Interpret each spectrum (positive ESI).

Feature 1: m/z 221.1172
# dominant
73.0474; 91.0579; 161.0962 [C11H13O+ (loss of C2H4O2)]; 165.0548 [C9H9O3+ (loss of C4H8)]; 179.1066 [C11H15O2+ (loss of C2H2O)]; 219.1705; 221.1171 [precursor]
# intermediate
57.0706 [C4H9+]; 71.0497 [C4H7O+]; 137.0603 [C8H9O2+ (loss of C5H8O)]; 175.1116 [C12H15O+ (loss of CH2O2)]
# minor
145.9259; 156.0336; 193.1228 [C12H17O2+ (loss of CO)]; 203.1063 [C13H15O2+ (loss of H2O)]
What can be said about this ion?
C13H17O3+; most likely C13H16O3 as [M+H]+. No structure assigned. Estimated probability 0.81. Retention time: 5.7 min.

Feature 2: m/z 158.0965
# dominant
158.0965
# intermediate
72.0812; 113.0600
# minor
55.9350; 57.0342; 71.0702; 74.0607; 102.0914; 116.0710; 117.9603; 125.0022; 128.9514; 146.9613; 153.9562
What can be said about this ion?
Unassigned. Retention time: 5.7 min.

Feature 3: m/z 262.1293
# dominant
57.0706 [C4H9+]; 116.0531 [C5H10NS+]; 172.1156 [C9H18NS+ (loss of C3H6OS)]
# intermediate
59.9910 [CH2NS+]
# minor
88.0218; 172.9530; 223.0365; 262.1294 [precursor]
Identity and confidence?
C12H24NOS2+; most likely C12H23NOS2 as [M+H]+. No structure assigned. Estimated probability 0.85. Retention time: 5.7 min.
Ranked candidates for C12H23NOS2 [M+H]+: CCCCN(CCCC)C(=S)SCC(C)=O (in silico), p=15%; CCCCN(CCCC)C(=S)SCC1CO1 (in silico), p=3%; not listed, p=82%

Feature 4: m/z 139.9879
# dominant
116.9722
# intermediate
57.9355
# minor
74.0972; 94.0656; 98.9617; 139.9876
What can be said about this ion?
Likely inorganic or metal-containing ion. Estimated probability 0.80. Retention time: 5.7 min.

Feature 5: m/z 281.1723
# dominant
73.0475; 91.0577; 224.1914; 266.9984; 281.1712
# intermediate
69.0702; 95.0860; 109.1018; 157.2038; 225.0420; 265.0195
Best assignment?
Likely siloxane background ion. Estimated probability 0.95. Retention time: 5.8 min.

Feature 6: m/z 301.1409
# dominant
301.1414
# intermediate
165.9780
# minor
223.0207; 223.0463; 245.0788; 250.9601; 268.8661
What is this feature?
Best ion formula, uncertain: C16H22NaO4+. Retention time: 5.8 min.

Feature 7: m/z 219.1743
# dominant
219.1743 [precursor]
# intermediate
203.1425 [C14H19O+ (loss of CH4)]
# minor
121.0656 [C8H9O+ (loss of C7H14)]; 121.1020 [C9H13+ (loss of C6H10O)]; 128.9739; 135.1169 [C10H15+ (loss of C5H8O)]
Identity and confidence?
C15H23O+; most likely C15H22O as [M+H]+. No structure assigned. Estimated probability 0.77. Retention time: 5.8 min.
Ranked candidates for C15H22O [M+H]+: Turmerone, CC(C)=CC(=O)CC(C)C1=CCC(C)=CC1, p=26%; CC(C)=CC(=O)C=C(C)C1C=CC(C)CC1, p=3%; not listed, p=71%

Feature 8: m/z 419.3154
# dominant
57.0705 [C4H9+]; 71.0862 [C5H11+]; 85.1016 [C6H13+]; 149.0233 [C8H5O3+]
# intermediate
95.0855 [C7H11+]
# minor
84.0812; 139.9657; 217.9499; 217.9736; 269.7174; 303.3214
Which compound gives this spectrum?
C26H43O4+; most likely C26H42O4 as [M+H]+. No structure assigned. Class: Benzene and substituted derivatives. Estimated probability 0.96. Retention time: 5.9 min.
Ranked candidates for C26H42O4 [M+H]+: Diisononyl phthalate, CC(C)CCCCCCOC(=O)c1ccccc1C(=O)OCCCCCCC(C)C, p=30%; Bis(3,5,5-trimethylhexyl) phthalate, CC(CCOC(=O)c1ccccc1C(=O)OCCC(C)CC(C)(C)C)CC(C)(C)C, p=5%; bis(2,4-dimethylheptyl) benzene-1,2-dicarboxylate, CCCC(C)CC(C)COC(=O)c1ccccc1C(=O)OCC(C)CC(C)CCC, p=3%; not listed, p=62%

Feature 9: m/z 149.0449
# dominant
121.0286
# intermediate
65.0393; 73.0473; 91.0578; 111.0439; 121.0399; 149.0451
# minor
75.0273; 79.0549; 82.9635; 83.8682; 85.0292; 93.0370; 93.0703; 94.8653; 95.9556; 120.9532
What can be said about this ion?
Low-mass fragments fit 111.0439 C6H7O2+, 85.0292 C4H5O2+, 79.0549 C6H7+. Retention time: 5.9 min.

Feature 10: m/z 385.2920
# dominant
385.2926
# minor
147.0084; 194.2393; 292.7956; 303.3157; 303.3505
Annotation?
The ion is C20H42NaO5+. This ion alone may not settle the call. Retention time: 5.9 min.

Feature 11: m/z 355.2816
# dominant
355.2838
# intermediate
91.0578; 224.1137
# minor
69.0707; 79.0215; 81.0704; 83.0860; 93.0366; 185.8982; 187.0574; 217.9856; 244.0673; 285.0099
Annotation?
The ion is C19H40NaO4+. This ion alone may not settle the call. Retention time: 5.9 min.

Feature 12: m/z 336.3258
# dominant
55.0549 [C4H7+]; 57.0706 [C4H9+]; 67.0547 [C5H7+]; 69.0705 [C5H9+]; 81.0703 [C6H9+]; 83.0861 [C6H11+]; 95.0860 [C7H11+]; 97.1015 [C7H13+]; 109.1013 [C8H13+]; 218.9433; 319.2984
# intermediate
71.0860 [C5H11+]; 85.1018 [C6H13+]; 89.0599; 93.0703 [C7H9+]; 97.0650 [C6H9O+]; 107.0853 [C8H11+]; 111.1169 [C8H15+]; 114.0914 [C6H12NO+]; 119.0857 [C9H11+]; 121.1009 [C9H13+]; 123.1170 [C9H15+]; 133.1010 [C10H13+]; 135.1169 [C10H15+]; 137.1323 [C10H17+]; 147.1163 [C11H15+]; 301.2870; 336.3247 [precursor]
What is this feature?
A weak lead: FA 22:2 amide, C22H41NO, [M+H]+. Estimated probability 0.61. Retention time: 6.0 min.

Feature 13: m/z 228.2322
# dominant
228.2323 [precursor]
# intermediate
57.0706 [C4H9+]; 60.0450 [C2H6NO+]
# minor
116.1071 [C6H14NO+]; 187.2001
Best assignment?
C14H30NO+; most likely C14H29NO as [M+H]+. No structure assigned. Estimated probability 0.86. Retention time: 6.0 min.
Ranked candidates for C14H29NO [M+H]+: Tetradecanamide, CCCCCCCCCCCCCC(N)=O, p=38%; N-dodecylacetamide, CCCCCCCCCCCCNC(C)=O, p=6%; not listed, p=56%

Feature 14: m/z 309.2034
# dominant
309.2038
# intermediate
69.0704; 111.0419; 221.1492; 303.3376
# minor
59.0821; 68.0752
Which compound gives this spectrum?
[M+Na]+ of C16H30O4; best candidate, uncertain: 2,2,4-Trimethyl-1,3-pentadienol diisobutyrate, CC(C)C(=O)OCC(C)(C)C(OC(=O)C(C)C)C(C)C. Retention time: 6.0 min.

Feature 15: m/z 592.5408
# dominant
197.2012 [C12H25N2+]; 198.1853 [C12H24NO+]; 574.5297; 592.5410 [precursor]
# intermediate
180.1747 [C12H22N+]; 377.3523 [C24H45N2O+]; 394.3799 [C24H48N3O+]
# minor
69.0706; 83.0863; 121.1014 [C9H13+]; 163.1483 [C12H19+]; 181.1582; 200.2451; 260.0257; 271.1654; 301.9648; 303.3384; 325.3587; 378.3380 [C24H44NO2+]; 388.9342; 395.3698
Annotation?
[M+H]+ of C36H69N3O3; best candidate, uncertain: 1,14,27-triazacyclononatriacontane-2,15,28-trione, O=C1CCCCCCCCCCCNC(=O)CCCCCCCCCCCNC(=O)CCCCCCCCCCCN1. Estimated probability 0.54. Retention time: 6.0 min.
Ranked candidates for C36H69N3O3 [M+H]+: 1,14,27-triazacyclononatriacontane-2,15,28-trione, O=C1CCCCCCCCCCCNC(=O)CCCCCCCCCCCNC(=O)CCCCCCCCCCCN1, p=54%; not listed, p=46%

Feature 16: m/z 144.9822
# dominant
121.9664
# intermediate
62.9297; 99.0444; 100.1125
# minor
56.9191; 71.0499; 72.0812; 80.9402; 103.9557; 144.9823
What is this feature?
Likely inorganic or metal-containing ion. Estimated probability 0.80. Retention time: 6.1 min.

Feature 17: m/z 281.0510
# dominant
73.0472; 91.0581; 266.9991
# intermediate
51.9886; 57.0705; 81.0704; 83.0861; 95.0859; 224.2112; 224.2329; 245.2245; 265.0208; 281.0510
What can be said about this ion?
Likely siloxane background ion. Estimated probability 0.95. Retention time: 6.1 min.

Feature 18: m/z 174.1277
# dominant
174.1279 [precursor]
# intermediate
118.0651 [C8H8N+ (loss of C4H8)]; 132.0807 [C9H10N+ (loss of C3H6)]
# minor
130.9378; 137.0887; 145.0890 [C10H11N+•]; 158.0965 [C11H12N+ (loss of CH4)]; 159.1046 [C11H13N+•]; 169.0351
Best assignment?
[M+H]+ of C12H15N; best candidate, uncertain: 2,2,4-Trimethyl-1,2-dihydroquinoline, CC1=CC(C)(C)Nc2ccccc21. Class: Quinolines and derivatives. Estimated probability 0.65. Retention time: 6.1 min.
Ranked candidates for C12H15N [M+H]+: 2,2,4-Trimethyl-1,2-dihydroquinoline, CC1=CC(C)(C)Nc2ccccc21, p=65%; not listed, p=35%

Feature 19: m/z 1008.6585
# dominant
86.0970 [C5H12N+]
# intermediate
72.0814 [C4H10N+]; 84.0450 [C4H6NO+]; 102.0554 [C4H8NO2+]; 199.1806 [C11H23N2O+]; 201.1234 [C9H17N2O3+]; 227.1754 [C12H23N2O2+]; 229.1182 [C10H17N2O4+]; 324.2180; 328.1870 [C15H26N3O5+]; 342.2253; 437.3006; 441.2704; 455.3120 [C24H43N2O6+]
# minor
130.0500 [C5H8NO3+]; 132.1022 [C6H14NO2+]; 154.1593 [C10H20N+]; 183.1130 [C9H15N2O2+]; 185.1647 [C10H21N2O+]; 212.2010 [C13H26NO+]; 213.1599 [C11H21N2O2+]; 245.1861 [C12H25N2O3+]; 283.2008; 314.2357; 395.2655; 550.3852; 568.3924 [C25H54N5O9+]; 685.4492
Which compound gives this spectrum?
C51H90N7O13+; most likely C51H89N7O13 as [M+H]+. No structure assigned. Class: Peptidomimetics. Estimated probability 0.99. Retention time: 6.1 min.
Ranked candidates for C51H89N7O13 [M+H]+: Surfactin A, CC(C)CCCCCCCC1CC(=O)NC(CCC(=O)O)C(=O)NC(CC(C)C)C(=O)NC(CC(C)C)C(=O)NC(C(C)C)C(=O)NC(CC(=O)O)C(=O)NC(CC(C)C)C(=O)NC(CC(C)C)C(=O)O1, p=30%; CCC(C)CCCCCCC1CC(=O)NC(CCC(=O)O)C(=O)NC(CC(C)C)C(=O)NC(CC(C)C)C(=O)NC(C(C)C)C(=O)NC(CC(=O)O)C(=O)NC(CC(C)C)C(=O)NC(C(C)CC)C(=O)O1, p=16%; CCC(C)CCCCCCC1CC(=O)NC(CCC(=O)O)C(=O)NC(CC(C)C)C(=O)NC(CC(C)C)C(=O)NC(C(C)C)C(=O)NC(CC(=O)O)C(=O)NC(CC(C)C)C(=O)NC(CC(C)C)C(=O)O1, p=16%; CCC(C)C1NC(=O)C(CC(C)C)NC(=O)C(CC(=O)O)NC(=O)C(C(C)C)NC(=O)C(CC(C)C)NC(=O)C(CC(C)C)NC(=O)C(CCC(=O)O)NC(=O)CC(CCCCCCCC(C)C)OC1=O, p=13%; not listed, p=25%

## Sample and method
Listed for the study as a whole: Botrytis cinerea, Bacillus subtilis
Mass spectrometer: Q Exactive HF
Preparation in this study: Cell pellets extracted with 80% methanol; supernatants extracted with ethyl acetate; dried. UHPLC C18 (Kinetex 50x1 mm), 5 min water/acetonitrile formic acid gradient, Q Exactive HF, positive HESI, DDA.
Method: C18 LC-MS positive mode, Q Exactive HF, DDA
Project: Botrytis-Bacillus - Interaction
MassIVE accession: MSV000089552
